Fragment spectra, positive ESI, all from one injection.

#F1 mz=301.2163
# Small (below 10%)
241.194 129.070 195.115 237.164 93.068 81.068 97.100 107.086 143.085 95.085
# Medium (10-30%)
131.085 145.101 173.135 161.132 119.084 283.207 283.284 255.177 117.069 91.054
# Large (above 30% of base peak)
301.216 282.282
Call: The ion is C20H29O2+. It comes off at 4.6 min.

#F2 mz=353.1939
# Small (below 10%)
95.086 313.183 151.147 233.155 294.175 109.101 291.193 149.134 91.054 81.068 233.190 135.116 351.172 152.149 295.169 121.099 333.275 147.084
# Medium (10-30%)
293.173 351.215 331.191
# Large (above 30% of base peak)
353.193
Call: Best ion formula, uncertain: C17H30NaO6+. A better scan would help confirm this. It comes off at 4.5 min.

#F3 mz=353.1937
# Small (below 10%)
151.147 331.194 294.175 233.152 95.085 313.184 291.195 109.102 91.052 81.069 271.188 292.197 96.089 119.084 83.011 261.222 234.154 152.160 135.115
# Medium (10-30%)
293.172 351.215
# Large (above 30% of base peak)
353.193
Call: Best ion formula, uncertain: C17H30NaO6+. A better scan would help confirm this. Estimated probability 0.78. It comes off at 4.5 min.
Assigned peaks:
81.069: C6H9+
95.085: C7H11+
109.102: C8H13+
151.147: C11H19+
233.152: C15H21O2+
271.188: C13H28NaO4+ loss of C4H2O2
293.172: C15H26NaO4+ loss of C2H4O2
353.193: C17H30NaO6+ precursor

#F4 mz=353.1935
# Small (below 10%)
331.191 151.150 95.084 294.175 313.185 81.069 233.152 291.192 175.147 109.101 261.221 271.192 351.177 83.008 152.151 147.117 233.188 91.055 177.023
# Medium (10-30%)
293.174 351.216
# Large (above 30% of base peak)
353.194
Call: Best ion formula, uncertain: C17H30NaO6+. A better scan would help confirm this. It comes off at 4.4 min.

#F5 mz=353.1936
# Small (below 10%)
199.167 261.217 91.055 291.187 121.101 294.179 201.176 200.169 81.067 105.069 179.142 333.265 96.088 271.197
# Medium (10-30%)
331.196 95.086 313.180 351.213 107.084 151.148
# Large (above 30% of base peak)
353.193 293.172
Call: Best ion formula, uncertain: C17H30NaO6+. It comes off at 4.5 min.

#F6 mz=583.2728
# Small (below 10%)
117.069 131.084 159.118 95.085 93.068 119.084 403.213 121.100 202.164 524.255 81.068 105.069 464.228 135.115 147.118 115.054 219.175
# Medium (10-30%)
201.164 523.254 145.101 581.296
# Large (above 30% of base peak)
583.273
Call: Best ion formula, uncertain: C27H44NaO12+. A better scan would help confirm this. Estimated probability 0.78. It comes off at 4.5 min.
Assigned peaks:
95.085: C7H11+
105.069: C8H9+
115.054: C9H7+
117.069: C9H9+
119.084: C9H11+
121.100: C9H13+
131.084: C10H11+
145.101: C11H13+
201.164: C15H21+
583.273: C27H44NaO12+ precursor

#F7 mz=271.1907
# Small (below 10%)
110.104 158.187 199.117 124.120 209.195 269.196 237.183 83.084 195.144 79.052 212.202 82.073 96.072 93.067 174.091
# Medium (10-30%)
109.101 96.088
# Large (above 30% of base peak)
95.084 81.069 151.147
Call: C15H27O4+; most likely C15H26O4 as [M+H]+. No structure assigned. A better scan would help confirm this. Estimated probability 0.85. It comes off at 4.4 min.
Assigned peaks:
95.084: C7H11+
109.101: C8H13+
151.147: C11H19+

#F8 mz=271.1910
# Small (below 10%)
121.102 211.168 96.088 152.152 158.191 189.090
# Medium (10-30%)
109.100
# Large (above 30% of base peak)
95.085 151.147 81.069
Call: C15H27O4+; most likely C15H26O4 as [M+H]+. No structure assigned. Estimated probability 0.87. It comes off at 4.5 min.
Assigned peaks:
81.069: C6H9+
95.085: C7H11+
109.100: C8H13+
121.102: C9H13+
151.147: C11H19+
211.168: C13H23O2+ loss of C2H4O2

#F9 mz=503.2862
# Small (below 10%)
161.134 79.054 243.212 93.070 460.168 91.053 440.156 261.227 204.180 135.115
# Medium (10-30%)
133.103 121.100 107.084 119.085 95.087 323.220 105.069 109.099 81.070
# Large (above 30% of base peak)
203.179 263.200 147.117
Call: Low-mass fragments fit 121.100 C9H13+, 119.085 C9H11+, 105.069 C8H9+, 93.070 C7H9+, 81.070 C6H9+, 79.054 C6H7+. No formula scored well. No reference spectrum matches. It comes off at 4.8 min.

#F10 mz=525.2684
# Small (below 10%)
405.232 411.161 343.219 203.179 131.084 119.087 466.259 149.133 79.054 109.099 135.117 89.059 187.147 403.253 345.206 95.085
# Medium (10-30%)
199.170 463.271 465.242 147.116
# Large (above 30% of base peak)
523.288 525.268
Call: Low-mass fragments fit 147.116 C11H15+, 79.054 C6H7+. No formula scored well. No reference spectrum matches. It comes off at 4.7 min.

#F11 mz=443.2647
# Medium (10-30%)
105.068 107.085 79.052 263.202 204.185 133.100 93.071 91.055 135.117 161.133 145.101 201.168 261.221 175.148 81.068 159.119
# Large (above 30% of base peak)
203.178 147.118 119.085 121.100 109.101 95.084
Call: C23H39O8+; most likely C23H38O8 as [M+H]+. No structure assigned. A better scan would help confirm this. Estimated probability 0.87. It comes off at 4.8 min.
Assigned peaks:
91.055: C7H7+
107.085: C8H11+
109.101: C8H13+
119.085: C9H11+
121.100: C9H13+
135.117: C10H15+
145.101: C11H13+
161.133: C12H17+
175.148: C13H19+
203.178: C15H23+
261.221: C18H29O+

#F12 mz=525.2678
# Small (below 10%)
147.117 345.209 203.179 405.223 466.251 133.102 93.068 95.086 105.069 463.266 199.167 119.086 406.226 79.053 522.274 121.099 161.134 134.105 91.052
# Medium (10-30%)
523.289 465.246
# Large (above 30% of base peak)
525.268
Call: C25H42NaO10+; most likely C25H42O10 as [M+Na]+. No structure assigned. This ion alone may not settle the call. Estimated probability 0.70. It comes off at 4.8 min.
Assigned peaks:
95.086: C7H11+
105.069: C8H9+
133.102: C10H13+
147.117: C11H15+
203.179: C15H23+
405.223: C21H34NaO6+
463.266: C24H40NaO7+ loss of CH2O3
465.246: C25H37O8+ loss of H5NaO2
525.268: C25H42NaO10+ precursor

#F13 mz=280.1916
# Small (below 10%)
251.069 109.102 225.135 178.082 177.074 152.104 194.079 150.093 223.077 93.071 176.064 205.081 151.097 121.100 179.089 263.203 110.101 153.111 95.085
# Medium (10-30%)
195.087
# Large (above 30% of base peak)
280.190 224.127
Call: Best ion formula, uncertain: C16H26NO3+. Estimated probability 0.86. It comes off at 4.8 min.
Assigned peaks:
95.085: C7H11+
109.102: C8H13+
224.127: C12H18NO3+ loss of C4H8
225.135: C12H19NO3+•
280.190: C16H26NO3+ precursor

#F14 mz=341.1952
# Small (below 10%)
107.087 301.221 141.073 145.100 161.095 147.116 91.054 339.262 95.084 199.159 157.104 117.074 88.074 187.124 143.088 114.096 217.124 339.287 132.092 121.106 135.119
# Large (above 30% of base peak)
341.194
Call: Low-mass fragments fit 161.095 C11H13O+, 91.054 C7H7+. No formula scored well. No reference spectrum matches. It comes off at 4.7 min.

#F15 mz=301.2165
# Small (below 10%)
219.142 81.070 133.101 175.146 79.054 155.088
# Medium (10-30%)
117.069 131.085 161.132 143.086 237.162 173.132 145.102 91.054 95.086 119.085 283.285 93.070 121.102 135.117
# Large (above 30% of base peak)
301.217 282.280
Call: The ion is C20H29O2+. Estimated probability 0.99. It comes off at 4.7 min.
Assigned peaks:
79.054: C6H7+
81.070: C6H9+
91.054: C7H7+
93.070: C7H9+
95.086: C7H11+
117.069: C9H9+
119.085: C9H11+
131.085: C10H11+
133.101: C10H13+
135.117: C10H15+
143.086: C11H11+
145.102: C11H13+
161.132: C12H17+
173.132: C13H17+
237.162: C18H21+ loss of C2H8O2
301.217: C20H29O2+ precursor

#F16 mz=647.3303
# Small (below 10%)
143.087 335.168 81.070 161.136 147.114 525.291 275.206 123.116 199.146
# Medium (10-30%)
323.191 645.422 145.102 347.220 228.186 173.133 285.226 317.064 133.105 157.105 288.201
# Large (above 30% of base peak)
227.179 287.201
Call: Low-mass fragments fit 123.116 C9H15+. No formula scored well. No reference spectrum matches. It comes off at 4.7 min.

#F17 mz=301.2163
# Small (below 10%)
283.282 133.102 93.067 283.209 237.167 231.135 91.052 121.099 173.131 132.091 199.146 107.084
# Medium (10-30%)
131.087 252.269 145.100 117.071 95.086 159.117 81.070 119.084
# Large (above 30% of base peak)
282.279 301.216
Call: The ion is C20H29O2+. Much of the strong signal is not assigned to this ion. It comes off at 4.7 min.

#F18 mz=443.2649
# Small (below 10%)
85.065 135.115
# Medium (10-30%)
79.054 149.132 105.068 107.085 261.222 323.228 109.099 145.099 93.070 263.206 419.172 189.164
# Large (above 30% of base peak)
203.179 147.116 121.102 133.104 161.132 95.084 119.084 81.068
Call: Best ion formula, uncertain: C23H39O8+. A better scan would help confirm this. It comes off at 4.7 min.

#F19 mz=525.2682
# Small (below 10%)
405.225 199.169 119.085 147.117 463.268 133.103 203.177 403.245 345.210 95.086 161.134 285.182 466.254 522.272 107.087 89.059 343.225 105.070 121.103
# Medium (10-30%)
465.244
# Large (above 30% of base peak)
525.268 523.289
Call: Low-mass fragments fit 119.085 C9H11+, 89.059 C4H9O2+. No formula scored well. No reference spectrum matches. It comes off at 4.7 min.

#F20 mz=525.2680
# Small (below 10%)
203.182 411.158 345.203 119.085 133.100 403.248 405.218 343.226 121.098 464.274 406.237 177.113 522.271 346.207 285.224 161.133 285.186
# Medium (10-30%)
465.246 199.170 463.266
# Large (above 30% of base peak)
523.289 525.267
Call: Losses from the precursor: C2H4O2 to 465.246. Low-mass fragments fit 119.085 C9H11+. No formula scored well. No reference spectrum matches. It comes off at 4.7 min.

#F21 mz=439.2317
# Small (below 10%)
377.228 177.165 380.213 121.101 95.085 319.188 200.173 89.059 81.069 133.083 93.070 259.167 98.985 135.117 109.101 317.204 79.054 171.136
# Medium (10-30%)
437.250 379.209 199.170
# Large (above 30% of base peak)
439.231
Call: C21H36NaO8+; most likely C21H36O8 as [M+Na]+. No structure assigned. It comes off at 4.6 min.

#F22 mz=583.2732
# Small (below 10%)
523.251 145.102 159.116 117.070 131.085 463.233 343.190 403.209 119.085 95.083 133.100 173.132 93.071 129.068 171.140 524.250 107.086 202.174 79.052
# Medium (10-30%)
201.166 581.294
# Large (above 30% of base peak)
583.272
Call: Best ion formula, uncertain: C27H44NaO12+. A better scan would help confirm this. It comes off at 4.5 min.

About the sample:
Species: Homo sapiens
Mass spectrometer: maXis
Study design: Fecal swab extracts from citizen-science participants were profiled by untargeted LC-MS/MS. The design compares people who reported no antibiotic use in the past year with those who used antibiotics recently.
Extract: 90% ethanol
Material: feces (swab extract)
Method: RP C18 LC-MS/MS positive, maXis qTOF
Study: AMG 500 antibiotics 09222016
